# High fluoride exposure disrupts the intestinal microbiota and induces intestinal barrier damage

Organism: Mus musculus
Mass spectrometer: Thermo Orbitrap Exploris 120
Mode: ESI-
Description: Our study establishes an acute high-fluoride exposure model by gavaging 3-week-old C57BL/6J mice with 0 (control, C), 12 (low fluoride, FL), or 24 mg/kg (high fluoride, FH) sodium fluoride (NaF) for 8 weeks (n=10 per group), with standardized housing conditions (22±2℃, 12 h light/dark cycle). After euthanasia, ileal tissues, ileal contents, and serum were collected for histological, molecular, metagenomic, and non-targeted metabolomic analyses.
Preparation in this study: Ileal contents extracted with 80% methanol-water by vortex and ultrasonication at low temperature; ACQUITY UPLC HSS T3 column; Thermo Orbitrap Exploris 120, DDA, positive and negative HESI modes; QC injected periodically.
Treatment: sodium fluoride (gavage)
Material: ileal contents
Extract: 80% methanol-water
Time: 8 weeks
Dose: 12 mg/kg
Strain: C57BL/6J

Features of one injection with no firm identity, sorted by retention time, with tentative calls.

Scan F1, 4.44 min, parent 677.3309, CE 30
main peaks [> 25 %]: 269.0447 [C15H9O5-]
Assignment: Tentative composition C39H49O10-.

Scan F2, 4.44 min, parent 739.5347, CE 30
main peaks [> 25 %]: 331.2477 [C18H35O5-]
Assignment: Tentative composition C42H75O10-.

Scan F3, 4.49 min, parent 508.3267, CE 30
main peaks [> 25 %]: 464.3004 [C26H42NO6- (loss of C2H4O)]
other peaks [≤ 25 %]: 74.0245 [C2H4NO2-], 140.0116, 296.1099, 297.1175
Assignment: [M-H]- of C28H47NO7; probably Thr-CA, CC(O)C(NC(=O)CCC(C)C1CCC2C3C(O)CC4CC(O)CCC4(C)C3CC(O)C12C)C(=O)O or a near isomer. Class: Steroids and steroid derivatives. The spectrum may be mixed.

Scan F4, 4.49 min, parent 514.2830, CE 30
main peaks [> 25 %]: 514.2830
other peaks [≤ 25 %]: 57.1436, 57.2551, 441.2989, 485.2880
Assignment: Tentative composition C26H44NO7S-. A better scan would help confirm this.

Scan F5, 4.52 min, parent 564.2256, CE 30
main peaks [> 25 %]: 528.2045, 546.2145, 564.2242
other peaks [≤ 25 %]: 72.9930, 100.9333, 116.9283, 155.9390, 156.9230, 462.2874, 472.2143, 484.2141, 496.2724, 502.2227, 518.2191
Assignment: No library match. No formula scored well. Losses from the precursor: H2O to 546.2145, 2 H2O to 528.2045.

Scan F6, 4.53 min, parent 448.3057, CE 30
main peaks [> 25 %]: 448.3055 [C26H42NO5- (precursor)]
other peaks [≤ 25 %]: 74.0246 [C2H4NO2-], 80.9650, 403.2478 [C24H35O5- (loss of C2H7N)]
Assignment: [M-H]- of C26H43NO5; a weak lead is glycodeoxycholic acid, CC(CCC(=O)NCC(=O)O)C1CCC2C3CCC4CC(O)CCC4(C)C3CC(O)C12C or something close to it. Class: Steroids and steroid derivatives.
Structure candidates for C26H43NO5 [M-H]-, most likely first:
glycodeoxycholic acid, CC(CCC(=O)NCC(=O)O)C1CCC2C3CCC4CC(O)CCC4(C)C3CC(O)C12C (41%)
Glycohyodeoxycholic acid, CC(CCC(=O)NCC(=O)O)C1CCC2C3CC(O)C4CC(O)CCC4(C)C3CCC12C (11%)
CC(CCC(=O)O)C1CCC2C3C(O)CC4CC(OC(=O)CN)CCC4(C)C3CCC12C (8%)
CC(CCC(=O)NCC(=O)O)C1CCC2C3C(O)CC4C(O)CCCC4(C)C3CCC12C (5%)
CC(CCC(=O)NCC(=O)O)C1CCC2C3CCC4CCCC(O)(O)C4(C)C3CCC12C (4%)
something else (31%)

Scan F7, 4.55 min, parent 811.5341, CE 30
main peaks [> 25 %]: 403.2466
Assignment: The ion is C48H75O10-. A better scan would help confirm this.

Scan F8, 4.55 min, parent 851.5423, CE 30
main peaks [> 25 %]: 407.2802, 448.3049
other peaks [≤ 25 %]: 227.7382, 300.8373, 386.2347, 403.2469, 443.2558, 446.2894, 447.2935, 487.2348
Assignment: The ion is C48H80ClO10-. This ion alone may not settle the call.

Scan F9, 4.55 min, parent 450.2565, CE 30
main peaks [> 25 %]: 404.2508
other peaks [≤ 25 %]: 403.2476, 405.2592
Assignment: The ion is C25H37O7-. The selected precursor is its M+1 isotope peak.

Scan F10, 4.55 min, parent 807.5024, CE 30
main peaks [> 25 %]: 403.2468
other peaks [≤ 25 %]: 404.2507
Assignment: Tentative composition C48H71O10-. This ion alone may not settle the call.

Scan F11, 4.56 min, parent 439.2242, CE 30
main peaks [> 25 %]: 403.2476 [C24H35O5- (loss of HCl)]
other peaks [≤ 25 %]: 80.9650, 359.0201
Assignment: Ion C24H36ClO5-, likely [M+Cl]- of C24H36O5; structure open. This ion alone may not settle the call.

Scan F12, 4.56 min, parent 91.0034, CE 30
main peaks [> 25 %]: 44.9981 [CHO2- (loss of CH2O2)]
Assignment: The ion is C2H3O4-. A better scan would help confirm this. The spectrum may be mixed.

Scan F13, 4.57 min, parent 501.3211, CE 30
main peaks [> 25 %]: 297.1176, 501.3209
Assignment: Tentative composition C30H45O6-. A better scan would help confirm this. The spectrum may be mixed.

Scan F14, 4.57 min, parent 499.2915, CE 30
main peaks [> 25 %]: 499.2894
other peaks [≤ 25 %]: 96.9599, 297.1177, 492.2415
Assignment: Tentative composition C26H44NO6S-. The selected precursor is its M+1 isotope peak.

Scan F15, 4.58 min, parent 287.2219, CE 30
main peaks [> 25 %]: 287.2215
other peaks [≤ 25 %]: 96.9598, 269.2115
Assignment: The ion is C16H31O4-.
